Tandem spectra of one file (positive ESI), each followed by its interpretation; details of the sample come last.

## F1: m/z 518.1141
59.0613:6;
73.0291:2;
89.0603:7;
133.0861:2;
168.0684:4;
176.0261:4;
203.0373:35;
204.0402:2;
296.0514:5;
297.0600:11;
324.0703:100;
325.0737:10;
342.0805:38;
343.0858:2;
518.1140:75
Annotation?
Tentatively 1-hydroxymidazolam beta-glucuronide, O=C(O)C1OC(OCc2ncc3n2-c2ccc(Cl)cc2C(c2ccccc2F)=NC3)C(O)C(O)C1O or a related isomer (C24H21ClFN3O7, [M+H]+). Likely class: Benzodiazepines. Confidence 0.61. Elutes at 100 s.
Ranked candidates for C24H21ClFN3O7 [M+H]+: 61% 1-hydroxymidazolam beta-glucuronide, O=C(O)C1OC(OCc2ncc3n2-c2ccc(Cl)cc2C(c2ccccc2F)=NC3)C(O)C(O)C1O; 8% O=C(O)C1OC(OCc2cnc3n2-c2ccc(Cl)cc2C(c2ccccc2F)=NC3)C(O)C(O)C1O; 7% 4-hydroxymidazolam beta-glucuronide, Cc1ncc2n1-c1ccc(Cl)cc1C(c1ccccc1F)=NC2OC1OC(C(=O)O)C(O)C(O)C1O; 24% not listed
Peak formulas, by exact mass: 518.1140 precursor; 297.0600 C17H11ClFN2+; 168.0684 C5H11FNO4+; 59.0613 C2H7N2+

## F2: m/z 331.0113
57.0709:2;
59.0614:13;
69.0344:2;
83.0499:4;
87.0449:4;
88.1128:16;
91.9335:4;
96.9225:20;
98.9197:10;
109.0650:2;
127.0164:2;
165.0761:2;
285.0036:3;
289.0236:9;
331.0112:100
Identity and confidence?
Ion formula probably C7H18KO8P2+. This ion alone may not settle the call. Elutes at 100 s.

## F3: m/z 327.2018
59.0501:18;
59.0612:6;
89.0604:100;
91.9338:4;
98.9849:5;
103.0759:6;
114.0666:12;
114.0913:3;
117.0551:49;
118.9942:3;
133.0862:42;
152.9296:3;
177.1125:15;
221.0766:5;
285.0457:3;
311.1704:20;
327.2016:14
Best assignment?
Likely heptaethylene glycol, OCCOCCOCCOCCOCCOCCOCCO (C14H30O8, [M+H]+). Likely class: Organooxygen compounds. Confidence 0.89. Elutes at 101 s.
Ranked candidates for C14H30O8 [M+H]+: 89% heptaethylene glycol, OCCOCCOCCOCCOCCOCCOCCO; 11% not listed
Peak formulas, by exact mass: 327.2016 precursor; 311.1704 C13H27O8+ (CH4 lost); 177.1125 C8H17O4+; 133.0862 C6H13O3+; 117.0551 C5H9O3+; 103.0759 C5H11O2+; 89.0604 C4H9O2+; 59.0501 C3H7O+

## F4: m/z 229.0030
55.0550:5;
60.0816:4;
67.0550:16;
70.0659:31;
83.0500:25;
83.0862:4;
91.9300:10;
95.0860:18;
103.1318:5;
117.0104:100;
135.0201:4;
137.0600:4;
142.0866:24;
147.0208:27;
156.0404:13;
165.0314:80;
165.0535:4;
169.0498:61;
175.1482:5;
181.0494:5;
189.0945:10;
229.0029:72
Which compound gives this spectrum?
No confident formula. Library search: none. Elutes at 101 s.

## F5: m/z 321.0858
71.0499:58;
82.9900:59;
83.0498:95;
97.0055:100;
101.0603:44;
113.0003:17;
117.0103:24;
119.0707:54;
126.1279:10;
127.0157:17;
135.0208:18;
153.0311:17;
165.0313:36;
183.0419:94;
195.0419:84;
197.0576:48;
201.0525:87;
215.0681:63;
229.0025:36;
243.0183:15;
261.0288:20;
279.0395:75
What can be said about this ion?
Ion formula probably C9H23O8P2+. Confidence 0.56. Elutes at 101 s.
Ranked candidates for C9H22O8P2 [M+H]+: 17% COP(O)OCC(CO)(CO)COP(O)OC(C)C (in silico); 83% not listed
Peak formulas, by exact mass: 279.0395 C6H17O8P2+ (C3H6 lost); 261.0288 C6H15O7P2+ (C3H8O lost); 243.0183 C6H13O6P2+ (C3H10O2 lost); 197.0576 C6H14O5P+; 195.0419 C6H12O5P+; 183.0419 C5H12O5P+; 165.0313 C5H10O4P+; 153.0311 C4H10O4P+; 135.0208 C4H8O3P+; 127.0157 C2H8O4P+; 119.0707 C5H11O3+; 113.0003 CH6O4P+; 101.0603 C5H9O2+; 97.0055 CH6O3P+; 83.0498 C5H7O+; 82.9900 H4O3P+; 71.0499 C4H7O+

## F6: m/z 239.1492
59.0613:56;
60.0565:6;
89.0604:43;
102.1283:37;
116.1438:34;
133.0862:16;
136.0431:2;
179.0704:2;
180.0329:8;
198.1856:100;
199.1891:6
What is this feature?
Ion formula probably C10H23O6+. Some main peaks are unassigned, so the spectrum may be mixed. Elutes at 102 s.

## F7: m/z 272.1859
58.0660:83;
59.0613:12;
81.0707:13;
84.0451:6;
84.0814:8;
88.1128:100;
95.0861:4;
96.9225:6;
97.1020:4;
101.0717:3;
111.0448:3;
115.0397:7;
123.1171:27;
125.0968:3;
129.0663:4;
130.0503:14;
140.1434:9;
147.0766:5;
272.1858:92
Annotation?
Ion C14H26NO4+, likely [M+H]+ of C14H25NO4; structure open. Confidence 0.84. Elutes at 103 s.
Ranked candidates for C14H25NO4 [M+H]+: 28% CC1(C)CC(OC(=O)CCCC(=O)O)CC(C)(C)N1; 20% COC(=O)CCC(=O)OC1CC(C)(C)NC(C)(C)C1; 52% not listed
Peak formulas, by exact mass: 272.1858 precursor; 140.1434 C9H18N+; 130.0503 C5H8NO3+; 123.1171 C9H15+; 115.0397 C5H7O3+; 97.1020 C7H13+; 88.1128 C5H14N+; 84.0814 C5H10N+; 84.0451 C4H6NO+; 81.0707 C6H9+; 58.0660 C3H8N+

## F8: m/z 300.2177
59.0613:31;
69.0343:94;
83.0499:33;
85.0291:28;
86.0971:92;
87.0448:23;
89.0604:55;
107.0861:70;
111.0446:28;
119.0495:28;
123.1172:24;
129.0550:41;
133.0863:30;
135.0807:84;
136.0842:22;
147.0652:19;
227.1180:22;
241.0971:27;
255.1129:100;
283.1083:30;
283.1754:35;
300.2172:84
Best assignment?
Ion formula probably C16H30NO4+. This spectrum alone may not be enough to confirm it. Confidence 0.64. Elutes at 103 s.
Peak formulas, by exact mass: 300.2172 precursor; 147.0652 C6H11O4+; 135.0807 C9H11O+; 129.0550 C6H9O3+; 123.1172 C9H15+; 119.0495 C8H7O+; 111.0446 C6H7O2+; 107.0861 C8H11+; 87.0448 C4H7O2+; 85.0291 C4H5O2+; 83.0499 C5H7O+; 69.0343 C4H5O+

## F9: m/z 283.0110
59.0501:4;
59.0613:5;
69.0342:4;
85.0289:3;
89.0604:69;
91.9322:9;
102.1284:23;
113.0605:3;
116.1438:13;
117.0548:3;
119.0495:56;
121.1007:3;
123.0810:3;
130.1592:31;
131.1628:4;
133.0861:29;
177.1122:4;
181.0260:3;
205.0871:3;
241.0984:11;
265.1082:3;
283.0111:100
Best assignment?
Low-mass fragments fit 89.0604 C4H9O2+, 59.0613 C2H7N2+, 59.0501 C3H7O+. Often a marker: 89.0604 (polyethylene glycol unit); isomers are possible. No confident formula. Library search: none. Elutes at 103 s.

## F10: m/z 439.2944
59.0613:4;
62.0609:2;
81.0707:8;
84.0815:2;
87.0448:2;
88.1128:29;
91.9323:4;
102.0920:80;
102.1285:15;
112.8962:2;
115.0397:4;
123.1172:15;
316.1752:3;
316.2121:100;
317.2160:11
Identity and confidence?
Low-mass fragments fit 123.1172 C9H15+, 102.1285 C6H16N+, 88.1128 C5H14N+, 81.0707 C6H9+. No confident formula. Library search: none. Elutes at 103 s.

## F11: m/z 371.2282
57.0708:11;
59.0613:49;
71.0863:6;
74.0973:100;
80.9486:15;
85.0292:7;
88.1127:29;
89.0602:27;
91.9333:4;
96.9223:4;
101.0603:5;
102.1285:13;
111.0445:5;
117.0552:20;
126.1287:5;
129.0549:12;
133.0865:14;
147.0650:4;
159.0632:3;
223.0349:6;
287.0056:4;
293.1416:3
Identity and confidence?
Ion formula probably C16H35O9+. Some main peaks are unassigned, so the spectrum may be mixed. Elutes at 103 s.

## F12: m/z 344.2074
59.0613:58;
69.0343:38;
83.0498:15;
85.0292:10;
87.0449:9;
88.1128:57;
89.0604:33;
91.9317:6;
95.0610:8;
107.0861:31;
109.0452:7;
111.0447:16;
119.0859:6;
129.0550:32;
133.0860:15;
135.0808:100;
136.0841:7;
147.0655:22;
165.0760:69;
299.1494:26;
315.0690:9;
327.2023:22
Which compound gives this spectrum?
Precursor loses C2H7N to 299.1494. Low-mass fragments fit 119.0859 C9H11+, 107.0861 C8H11+, 95.0610 C5H7N2+, 89.0604 C4H9O2+, 88.1128 C5H14N+, 87.0449 C4H7O2+, 85.0292 C4H5O2+, 59.0613 C2H7N2+. Often a marker: 89.0604 (polyethylene glycol unit); isomers are possible. No confident formula. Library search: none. Elutes at 106 s.

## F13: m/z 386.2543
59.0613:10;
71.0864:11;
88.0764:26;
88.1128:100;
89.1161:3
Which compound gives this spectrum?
Low-mass fragments fit 88.1128 C5H14N+, 88.0764 C4H10NO+, 71.0864 C5H11+, 59.0613 C2H7N2+. No confident formula. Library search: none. Elutes at 106 s.

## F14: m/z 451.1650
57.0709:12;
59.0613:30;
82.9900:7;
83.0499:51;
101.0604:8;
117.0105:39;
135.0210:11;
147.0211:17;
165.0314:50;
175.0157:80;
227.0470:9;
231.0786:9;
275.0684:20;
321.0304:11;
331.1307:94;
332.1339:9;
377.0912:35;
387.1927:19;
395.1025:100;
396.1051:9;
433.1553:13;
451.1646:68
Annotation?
Ion formula probably C19H33O8P2+. Confidence 0.61. Elutes at 107 s.
Peak formulas, by exact mass: 451.1646 precursor; 433.1553 C19H31O7P2+ (H2O lost); 395.1025 C15H25O8P2+ (C4H8 lost); 377.0912 C15H23O7P2+ (C4H10O lost); 321.0304 C11H15O7P2+; 231.0786 C10H16O4P+; 227.0470 C10H12O4P+; 175.0157 C6H8O4P+; 165.0314 C5H10O4P+; 147.0211 C5H8O3P+; 135.0210 C4H8O3P+; 101.0604 C5H9O2+; 83.0499 C5H7O+; 82.9900 H4O3P+; 57.0709 C4H9+

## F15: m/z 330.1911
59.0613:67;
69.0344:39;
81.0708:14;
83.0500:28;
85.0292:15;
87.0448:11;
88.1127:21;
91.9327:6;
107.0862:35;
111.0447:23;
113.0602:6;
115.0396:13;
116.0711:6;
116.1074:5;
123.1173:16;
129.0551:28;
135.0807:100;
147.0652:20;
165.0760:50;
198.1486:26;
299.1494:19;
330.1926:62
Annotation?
Ion formula probably C16H28NO6+. Confidence 0.50. Elutes at 107 s.
Peak formulas, by exact mass: 330.1926 precursor; 299.1494 C15H23O6+ (CH5N lost); 198.1486 C11H20NO2+; 165.0760 C6H13O5+; 147.0652 C6H11O4+; 135.0807 C9H11O+; 129.0551 C6H9O3+; 123.1173 C9H15+; 116.1074 C6H14NO+; 116.0711 C5H10NO2+; 115.0396 C5H7O3+; 113.0602 C6H9O2+; 111.0447 C6H7O2+; 107.0862 C8H11+; 88.1127 C5H14N+; 87.0448 C4H7O2+; 85.0292 C4H5O2+; 83.0500 C5H7O+; 81.0708 C6H9+; 69.0344 C4H5O+

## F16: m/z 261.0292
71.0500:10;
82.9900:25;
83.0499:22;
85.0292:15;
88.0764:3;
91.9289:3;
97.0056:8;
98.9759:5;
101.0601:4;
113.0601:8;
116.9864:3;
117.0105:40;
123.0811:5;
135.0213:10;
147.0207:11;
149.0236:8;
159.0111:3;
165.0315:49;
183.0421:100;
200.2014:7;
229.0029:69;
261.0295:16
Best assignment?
Reads as calcium adduct ion (CaC8H13O7+). Confidence 0.67. Elutes at 108 s.

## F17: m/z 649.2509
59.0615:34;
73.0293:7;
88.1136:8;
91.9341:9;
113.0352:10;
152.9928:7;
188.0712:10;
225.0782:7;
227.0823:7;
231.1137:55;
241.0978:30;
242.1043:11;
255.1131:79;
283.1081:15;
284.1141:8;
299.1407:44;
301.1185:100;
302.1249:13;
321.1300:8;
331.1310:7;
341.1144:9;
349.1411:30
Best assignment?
Ion formula probably C33H37N4O10+. Confidence 0.59. Elutes at 108 s.
Peak formulas, by exact mass: 349.1411 C17H21N2O6+; 341.1144 C18H17N2O5+; 331.1310 C17H19N2O5+; 302.1249 C13H20NO7+; 301.1185 C16H17N2O4+; 299.1407 C17H19N2O3+; 284.1141 C13H18NO6+; 283.1081 C16H15N2O3+; 255.1131 C15H15N2O2+; 242.1043 C11H16NO5+; 241.0978 C14H13N2O2+; 231.1137 C13H15N2O2+; 227.0823 C13H11N2O2+; 188.0712 C11H10NO2+; 113.0352 C4H5N2O2+; 88.1136 C5H14N+; 73.0293 C3H5O2+; 59.0615 C2H7N2+

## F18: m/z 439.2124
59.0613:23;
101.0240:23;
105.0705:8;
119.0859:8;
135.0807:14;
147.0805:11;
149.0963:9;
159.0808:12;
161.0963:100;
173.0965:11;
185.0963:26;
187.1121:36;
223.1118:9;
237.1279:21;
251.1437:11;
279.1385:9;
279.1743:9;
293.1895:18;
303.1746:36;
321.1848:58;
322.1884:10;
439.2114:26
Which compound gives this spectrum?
Ion formula probably C26H31O6+. Confidence 0.70. Elutes at 108 s.
Ranked candidates for C26H34O8 [M+H-2H2O]+: 30% Methylprednisolone hemisuccinate, CC1CC2C(C(O)CC3(C)C2CCC3(O)C(=O)COC(=O)CCC(=O)O)C2(C)C=CC(=O)C=C12; 5% CC1CC2C(C(O)CC3(C)C2CCC3(OC(=O)CCC(=O)O)C(=O)CO)C2(C)C=CC(=O)C=C12; 65% not listed
Peak formulas, by exact mass: 439.2114 precursor; 321.1848 C22H25O2+; 303.1746 C22H23O+; 293.1895 C21H25O+; 279.1743 C20H23O+; 279.1385 C19H19O2+; 251.1437 C18H19O+; 237.1279 C17H17O+; 223.1118 C16H15O+; 187.1121 C13H15O+; 185.0963 C13H13O+; 173.0965 C12H13O+; 161.0963 C11H13O+; 159.0808 C11H11O+; 149.0963 C10H13O+; 147.0805 C10H11O+; 135.0807 C9H11O+; 119.0859 C9H11+; 105.0705 C8H9+; 101.0240 C4H5O3+

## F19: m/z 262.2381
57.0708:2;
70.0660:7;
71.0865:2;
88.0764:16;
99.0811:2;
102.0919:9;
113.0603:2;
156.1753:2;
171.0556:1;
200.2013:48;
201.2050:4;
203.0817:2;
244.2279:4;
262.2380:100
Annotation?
Tentatively 2-[2-(2-hydroxyethoxy)ethyl-octylamino]ethanol, CCCCCCCCN(CCO)CCOCCO (C14H31NO3, [M+H]+). Likely class: Organonitrogen compounds. Confidence 0.70. Elutes at 108 s.
Ranked candidates for C14H31NO3 [M+H]+: 70% 2-[2-(2-hydroxyethoxy)ethyl-octylamino]ethanol, CCCCCCCCN(CCO)CCOCCO; 30% not listed
Peak formulas, by exact mass: 262.2380 precursor; 244.2279 C14H30NO2+ (H2O lost); 200.2013 C12H26NO+ (C2H6O2 lost); 102.0919 C5H12NO+; 88.0764 C4H10NO+; 71.0865 C5H11+; 70.0660 C4H8N+; 57.0708 C4H9+

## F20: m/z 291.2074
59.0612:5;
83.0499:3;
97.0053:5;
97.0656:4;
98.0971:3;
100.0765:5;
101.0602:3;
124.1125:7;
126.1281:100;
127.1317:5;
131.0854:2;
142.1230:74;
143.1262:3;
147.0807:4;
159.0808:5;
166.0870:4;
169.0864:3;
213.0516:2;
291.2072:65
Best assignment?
Ion C17H27N2O2+, likely [M+H]+ of C17H26N2O2; structure open. Confidence 0.86. Elutes at 109 s.
Ranked candidates for C17H26N2O2 [M+H]+: 9% 3-Hydroxy Ropivacaine, CCCN1CCCCC1C(=O)Nc1c(C)ccc(O)c1C; 4% CCC[N+]1([O-])CCCCC1C(=O)Nc1c(C)cccc1C (in silico); 87% not listed
Peak formulas, by exact mass: 291.2072 precursor; 166.0870 C9H12NO2+; 159.0808 C11H11O+; 142.1230 C8H16NO+; 126.1281 C8H16N+; 124.1125 C8H14N+; 100.0765 C5H10NO+; 59.0612 C2H7N2+

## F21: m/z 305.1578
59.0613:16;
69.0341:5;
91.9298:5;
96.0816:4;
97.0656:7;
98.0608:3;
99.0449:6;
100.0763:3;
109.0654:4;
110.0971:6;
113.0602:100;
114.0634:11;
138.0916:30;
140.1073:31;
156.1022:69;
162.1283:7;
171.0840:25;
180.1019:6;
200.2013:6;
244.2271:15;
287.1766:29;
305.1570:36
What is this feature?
Ion formula probably C12H26NaO7+. This ion alone may not settle the call. Some main peaks are unassigned, so the spectrum may be mixed. Elutes at 109 s.

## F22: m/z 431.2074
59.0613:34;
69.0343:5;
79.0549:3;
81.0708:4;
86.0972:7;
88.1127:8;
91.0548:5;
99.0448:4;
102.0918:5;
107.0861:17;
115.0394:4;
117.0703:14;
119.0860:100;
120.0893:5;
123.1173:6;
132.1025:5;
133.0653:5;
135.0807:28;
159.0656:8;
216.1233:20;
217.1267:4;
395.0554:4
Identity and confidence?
Ion formula probably C24H31O7+. Confidence 0.59. Elutes at 109 s.
Peak formulas, by exact mass: 159.0656 C7H11O4+; 135.0807 C9H11O+; 133.0653 C9H9O+; 123.1173 C9H15+; 119.0860 C9H11+; 117.0703 C9H9+; 115.0394 C5H7O3+; 107.0861 C8H11+; 91.0548 C7H7+; 81.0708 C6H9+; 69.0343 C4H5O+

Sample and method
Organism or sample type: Homo sapiens
Mass spectrometer: Q-Exactive
Study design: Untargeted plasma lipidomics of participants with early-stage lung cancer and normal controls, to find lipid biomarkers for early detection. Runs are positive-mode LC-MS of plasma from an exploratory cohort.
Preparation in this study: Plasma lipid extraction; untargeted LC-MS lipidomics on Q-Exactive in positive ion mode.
Clinical group: early-stage lung cancer
Material: plasma
Method: positive mode LC-MS, Q-Exactive
Dataset: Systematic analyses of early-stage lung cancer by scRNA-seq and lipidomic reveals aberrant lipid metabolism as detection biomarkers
